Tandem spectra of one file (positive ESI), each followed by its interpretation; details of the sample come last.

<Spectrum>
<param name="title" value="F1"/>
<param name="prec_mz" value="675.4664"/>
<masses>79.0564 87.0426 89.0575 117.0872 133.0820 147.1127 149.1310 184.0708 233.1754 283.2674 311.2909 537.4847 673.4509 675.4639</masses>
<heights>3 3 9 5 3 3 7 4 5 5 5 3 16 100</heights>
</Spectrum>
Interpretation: Fragments: 311.2909 C20H39O2+, 149.1310 C11H17+, 87.0426 C4H7O2+. Best ion formula, uncertain: C36H67O11+. It comes off at 11.9 min.

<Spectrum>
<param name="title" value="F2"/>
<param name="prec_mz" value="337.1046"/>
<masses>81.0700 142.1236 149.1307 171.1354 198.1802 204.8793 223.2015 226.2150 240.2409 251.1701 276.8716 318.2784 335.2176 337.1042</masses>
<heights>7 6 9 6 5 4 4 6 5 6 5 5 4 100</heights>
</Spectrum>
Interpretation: Best ion formula, uncertain: C18H18NaO5+. This spectrum alone may not be enough to confirm it. It comes off at 12.2 min.

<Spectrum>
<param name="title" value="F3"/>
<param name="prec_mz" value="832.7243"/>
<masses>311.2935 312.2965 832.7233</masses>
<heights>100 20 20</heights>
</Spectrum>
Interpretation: Best ion formula, uncertain: C48H98NO9+. It comes off at 10.0 min.
Chance of each structure for C48H94O9 [M+NH4]+: CCCCCCCCCCCCCCCCCC(=O)OCCOCCOCCOCCOCCOCCOC(=O)CCCCCCCCCCCCCCCCC (0.32); other (0.68)

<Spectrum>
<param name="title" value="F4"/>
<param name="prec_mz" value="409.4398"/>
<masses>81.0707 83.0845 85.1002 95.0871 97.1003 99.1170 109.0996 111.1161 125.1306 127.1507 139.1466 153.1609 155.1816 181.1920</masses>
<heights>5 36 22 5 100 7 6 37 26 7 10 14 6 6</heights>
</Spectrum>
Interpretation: Ion C28H57O+, likely [M+H]+ of C28H56O; structure open. It comes off at 10.0 min.

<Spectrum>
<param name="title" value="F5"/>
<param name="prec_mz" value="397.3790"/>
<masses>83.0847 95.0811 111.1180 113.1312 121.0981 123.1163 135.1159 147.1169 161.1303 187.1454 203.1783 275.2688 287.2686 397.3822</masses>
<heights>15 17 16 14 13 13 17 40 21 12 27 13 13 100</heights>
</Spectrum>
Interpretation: Fragments with one fitting formula: 135.1159 C10H15+, 113.1312 C8H17+, 83.0847 C6H11+. It comes off at 9.7 min.

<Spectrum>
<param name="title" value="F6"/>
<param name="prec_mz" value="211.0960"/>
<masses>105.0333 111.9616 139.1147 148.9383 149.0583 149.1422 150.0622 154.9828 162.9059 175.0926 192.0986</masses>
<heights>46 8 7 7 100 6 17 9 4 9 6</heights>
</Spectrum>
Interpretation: Tentatively 2-(2-Hydroxyethoxy)ethyl benzoate, O=C(OCCOCCO)c1ccccc1 (C11H14O4, [M+H]+). This spectrum alone may not be enough to confirm it. It comes off at 11.6 min.
Chance of each structure for C11H14O4 [M+H]+: 2-(2-Hydroxyethoxy)ethyl benzoate, O=C(OCCOCCO)c1ccccc1 (0.54); other (0.46)

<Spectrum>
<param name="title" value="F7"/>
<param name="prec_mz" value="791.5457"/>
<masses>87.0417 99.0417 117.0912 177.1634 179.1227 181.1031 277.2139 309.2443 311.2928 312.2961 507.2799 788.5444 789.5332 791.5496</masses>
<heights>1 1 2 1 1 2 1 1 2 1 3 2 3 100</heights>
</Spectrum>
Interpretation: No confident match or formula. It comes off at 12.0 min.

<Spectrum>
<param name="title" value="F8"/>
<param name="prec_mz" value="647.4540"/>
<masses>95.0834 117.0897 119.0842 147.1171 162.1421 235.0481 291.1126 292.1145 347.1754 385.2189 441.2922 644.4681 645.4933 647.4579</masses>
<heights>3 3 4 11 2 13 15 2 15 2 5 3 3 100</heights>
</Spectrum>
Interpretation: Composition C42H64O3P+; not identified further. A better scan would help confirm this. It comes off at 9.0 min.

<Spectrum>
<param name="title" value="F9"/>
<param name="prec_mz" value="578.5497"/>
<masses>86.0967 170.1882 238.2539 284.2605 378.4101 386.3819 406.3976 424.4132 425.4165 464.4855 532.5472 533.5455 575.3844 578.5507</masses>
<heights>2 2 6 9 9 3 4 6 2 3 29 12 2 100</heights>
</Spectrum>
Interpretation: Fragments with one fitting formula: 170.1882 C11H24N+, 86.0967 C5H12N+. It comes off at 8.8 min.

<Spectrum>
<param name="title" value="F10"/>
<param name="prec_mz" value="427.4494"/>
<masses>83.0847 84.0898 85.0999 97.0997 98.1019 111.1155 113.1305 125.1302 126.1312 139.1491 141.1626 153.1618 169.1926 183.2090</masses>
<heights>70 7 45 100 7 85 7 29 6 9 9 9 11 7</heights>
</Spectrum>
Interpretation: Main product ions: 111.1155 C8H15+, 97.0997 C7H13+, 83.0847 C6H11+. Best ion formula, uncertain: C28H59O2+. It comes off at 10.0 min.
Chance of each structure for C28H58O2 [M+H]+: 1,28-Octacosanediol, OCCCCCCCCCCCCCCCCCCCCCCCCCCCCO (0.15); other (0.85)

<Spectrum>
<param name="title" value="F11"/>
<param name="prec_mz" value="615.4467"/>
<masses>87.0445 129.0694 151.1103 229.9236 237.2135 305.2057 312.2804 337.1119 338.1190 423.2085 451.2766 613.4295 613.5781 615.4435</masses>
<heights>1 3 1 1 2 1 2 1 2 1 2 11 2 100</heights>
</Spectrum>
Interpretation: Fragments with one fitting formula: 129.0694 C10H9+. It comes off at 12.1 min.

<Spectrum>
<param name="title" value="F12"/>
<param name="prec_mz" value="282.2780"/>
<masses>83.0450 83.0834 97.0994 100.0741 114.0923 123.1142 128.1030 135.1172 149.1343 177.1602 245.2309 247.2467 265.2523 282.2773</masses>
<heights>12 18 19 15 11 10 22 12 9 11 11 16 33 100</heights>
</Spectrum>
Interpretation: Composition C18H36NO+; not identified further. A better scan would help confirm this. It comes off at 12.0 min.

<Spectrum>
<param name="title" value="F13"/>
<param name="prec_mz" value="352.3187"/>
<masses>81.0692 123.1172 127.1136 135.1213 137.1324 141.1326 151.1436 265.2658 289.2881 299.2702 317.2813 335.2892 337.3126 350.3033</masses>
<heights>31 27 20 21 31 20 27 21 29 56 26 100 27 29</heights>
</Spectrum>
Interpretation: Losses from the precursor: NH3 to 335.2892, H2O + NH3 to 317.2813. Peaks explained: 299.2702 C22H35+, 137.1324 C10H17+, 81.0692 C6H9+. Best ion formula, uncertain: C22H42NO2+. It comes off at 11.9 min.

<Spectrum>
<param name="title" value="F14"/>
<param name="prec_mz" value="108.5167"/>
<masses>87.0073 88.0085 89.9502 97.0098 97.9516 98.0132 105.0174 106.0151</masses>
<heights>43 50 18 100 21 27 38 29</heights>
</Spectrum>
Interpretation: No confident match or formula. It comes off at 10.2 min.

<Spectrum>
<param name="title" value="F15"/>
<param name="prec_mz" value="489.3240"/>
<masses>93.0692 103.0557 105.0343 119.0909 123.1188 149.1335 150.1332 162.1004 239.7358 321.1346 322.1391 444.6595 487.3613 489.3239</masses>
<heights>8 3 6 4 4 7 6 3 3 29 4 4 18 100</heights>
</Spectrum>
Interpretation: Fragments with one fitting formula: 93.0692 C7H9+. It comes off at 11.7 min.

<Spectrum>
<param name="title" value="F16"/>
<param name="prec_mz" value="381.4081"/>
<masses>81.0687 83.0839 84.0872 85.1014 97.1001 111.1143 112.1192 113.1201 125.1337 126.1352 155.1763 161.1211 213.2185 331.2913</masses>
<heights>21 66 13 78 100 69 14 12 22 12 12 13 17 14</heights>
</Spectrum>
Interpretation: Fragment formulas: 213.2185 C14H29O+, 97.1001 C7H13+, 85.1014 C6H13+, 83.0839 C6H11+, 81.0687 C6H9+. Best ion formula, uncertain: C26H53O+. It comes off at 9.2 min.

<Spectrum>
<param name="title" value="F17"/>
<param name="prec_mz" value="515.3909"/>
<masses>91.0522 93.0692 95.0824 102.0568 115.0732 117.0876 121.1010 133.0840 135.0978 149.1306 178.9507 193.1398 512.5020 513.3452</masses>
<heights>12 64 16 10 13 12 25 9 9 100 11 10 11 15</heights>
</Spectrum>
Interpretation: Fragments with one fitting formula: 149.1306 C11H17+, 121.1010 C9H13+, 93.0692 C7H9+. It comes off at 11.9 min.

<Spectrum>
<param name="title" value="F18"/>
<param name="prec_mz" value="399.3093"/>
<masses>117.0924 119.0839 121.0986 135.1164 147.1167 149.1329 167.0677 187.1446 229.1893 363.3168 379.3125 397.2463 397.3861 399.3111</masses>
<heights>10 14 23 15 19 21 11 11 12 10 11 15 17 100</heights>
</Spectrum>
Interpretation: Fragments with one fitting formula: 147.1167 C11H15+, 135.1164 C10H15+, 119.0839 C9H11+. It comes off at 11.8 min.

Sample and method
Sample origin: Homo sapiens
Acquired on: maXis
Preparation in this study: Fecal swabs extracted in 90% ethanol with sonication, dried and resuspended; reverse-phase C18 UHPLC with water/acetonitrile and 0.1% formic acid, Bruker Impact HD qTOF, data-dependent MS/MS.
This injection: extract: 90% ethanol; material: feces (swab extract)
Study: AMG 500 09202016
Keywords: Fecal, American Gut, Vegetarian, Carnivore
